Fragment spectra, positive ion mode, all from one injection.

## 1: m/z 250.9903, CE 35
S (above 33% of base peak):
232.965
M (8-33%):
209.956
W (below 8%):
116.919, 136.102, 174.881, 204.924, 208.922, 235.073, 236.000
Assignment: Reads as inorganic or metal-containing ion. Elutes at 22.9 min.

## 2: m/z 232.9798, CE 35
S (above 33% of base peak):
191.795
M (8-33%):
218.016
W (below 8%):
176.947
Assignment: Reads as inorganic or metal-containing ion. A better scan would help confirm this. Elutes at 22.2 min.

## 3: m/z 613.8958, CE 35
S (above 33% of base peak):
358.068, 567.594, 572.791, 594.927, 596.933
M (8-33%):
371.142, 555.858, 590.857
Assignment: Reads as inorganic or metal-containing ion. The spectrum may be mixed. Elutes at 22.0 min.

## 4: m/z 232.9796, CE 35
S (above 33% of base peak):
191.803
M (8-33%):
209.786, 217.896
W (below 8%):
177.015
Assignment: Reads as inorganic or metal-containing ion. A better scan would help confirm this. Elutes at 23.1 min.

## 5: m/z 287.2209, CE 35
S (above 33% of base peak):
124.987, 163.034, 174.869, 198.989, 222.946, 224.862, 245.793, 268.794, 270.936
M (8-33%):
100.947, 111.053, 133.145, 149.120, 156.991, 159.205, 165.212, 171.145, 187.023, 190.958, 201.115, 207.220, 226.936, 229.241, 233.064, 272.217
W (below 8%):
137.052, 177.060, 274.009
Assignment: Tentative composition C16H31O4+. A better scan would help confirm this. Some main peaks are unassigned, so the spectrum may be mixed. Elutes at 22.2 min.

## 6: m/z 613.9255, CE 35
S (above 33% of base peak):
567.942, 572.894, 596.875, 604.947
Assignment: Reads as inorganic or metal-containing ion. The spectrum may be mixed. Elutes at 23.4 min.

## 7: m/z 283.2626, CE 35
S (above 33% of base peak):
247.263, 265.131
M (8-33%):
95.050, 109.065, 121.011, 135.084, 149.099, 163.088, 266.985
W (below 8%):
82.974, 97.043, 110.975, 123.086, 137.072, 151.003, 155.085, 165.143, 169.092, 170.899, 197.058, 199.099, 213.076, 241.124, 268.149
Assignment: No confident match or formula. Elutes at 23.0 min.

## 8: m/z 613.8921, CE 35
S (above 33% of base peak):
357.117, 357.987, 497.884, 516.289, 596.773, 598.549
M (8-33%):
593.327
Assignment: Reads as inorganic or metal-containing ion. The spectrum may be mixed. Elutes at 22.5 min.

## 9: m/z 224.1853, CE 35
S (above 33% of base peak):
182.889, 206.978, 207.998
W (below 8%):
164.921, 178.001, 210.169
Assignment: Tentative composition C10H26NO4+. This ion alone may not settle the call. Some main peaks are unassigned, so the spectrum may be mixed. The spectrum may be mixed. Elutes at 22.2 min.

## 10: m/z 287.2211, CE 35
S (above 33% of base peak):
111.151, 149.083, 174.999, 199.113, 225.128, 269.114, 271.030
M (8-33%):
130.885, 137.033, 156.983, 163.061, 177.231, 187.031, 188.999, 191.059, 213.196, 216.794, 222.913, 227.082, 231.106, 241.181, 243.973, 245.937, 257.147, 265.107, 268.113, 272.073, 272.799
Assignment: Tentative composition C16H31O4+. Some main peaks are unassigned, so the spectrum may be mixed. Elutes at 22.1 min.

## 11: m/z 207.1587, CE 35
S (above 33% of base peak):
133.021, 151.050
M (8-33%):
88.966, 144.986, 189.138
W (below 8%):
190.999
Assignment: Tentative composition C10H23O4+. A better scan would help confirm this. Some main peaks are unassigned, so the spectrum may be mixed. Elutes at 22.2 min.

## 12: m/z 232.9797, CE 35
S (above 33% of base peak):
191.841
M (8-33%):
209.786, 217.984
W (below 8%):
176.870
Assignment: Reads as inorganic or metal-containing ion. Elutes at 22.6 min.

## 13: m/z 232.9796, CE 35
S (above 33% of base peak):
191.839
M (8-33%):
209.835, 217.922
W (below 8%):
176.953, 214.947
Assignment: Reads as inorganic or metal-containing ion. Elutes at 22.3 min.

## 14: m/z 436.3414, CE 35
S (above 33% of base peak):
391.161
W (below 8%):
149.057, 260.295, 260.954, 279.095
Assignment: Tentative composition C26H46NO4+. Some main peaks are unassigned, so the spectrum may be mixed. Elutes at 23.3 min.

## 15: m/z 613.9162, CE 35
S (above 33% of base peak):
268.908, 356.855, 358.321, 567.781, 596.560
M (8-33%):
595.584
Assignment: Reads as inorganic or metal-containing ion. The spectrum may be mixed. Elutes at 22.4 min.

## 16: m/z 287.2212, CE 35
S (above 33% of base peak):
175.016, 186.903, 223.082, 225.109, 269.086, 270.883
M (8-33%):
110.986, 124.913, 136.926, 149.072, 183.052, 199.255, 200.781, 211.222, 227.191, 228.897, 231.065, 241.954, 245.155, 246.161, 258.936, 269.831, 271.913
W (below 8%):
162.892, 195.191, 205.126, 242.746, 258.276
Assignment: Tentative composition C16H31O4+. Some main peaks are unassigned, so the spectrum may be mixed. Elutes at 23.0 min.

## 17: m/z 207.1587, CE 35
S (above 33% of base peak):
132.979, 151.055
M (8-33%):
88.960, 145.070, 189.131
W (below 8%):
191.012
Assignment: Tentative composition C10H23O4+. A better scan would help confirm this. Some main peaks are unassigned, so the spectrum may be mixed. The spectrum may be mixed. Elutes at 22.2 min.

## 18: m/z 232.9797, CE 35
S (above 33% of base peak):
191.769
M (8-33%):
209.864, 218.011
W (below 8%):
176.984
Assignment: Reads as inorganic or metal-containing ion. Elutes at 22.7 min.

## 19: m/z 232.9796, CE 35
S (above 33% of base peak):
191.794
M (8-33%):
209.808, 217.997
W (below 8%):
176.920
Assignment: Reads as inorganic or metal-containing ion. A better scan would help confirm this. Elutes at 23.1 min.

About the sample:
Instrument: LTQ-FT (Thermo Fisher Scientific)
Sample: a blank or control run
Data set: LC-MS analysis of parsley
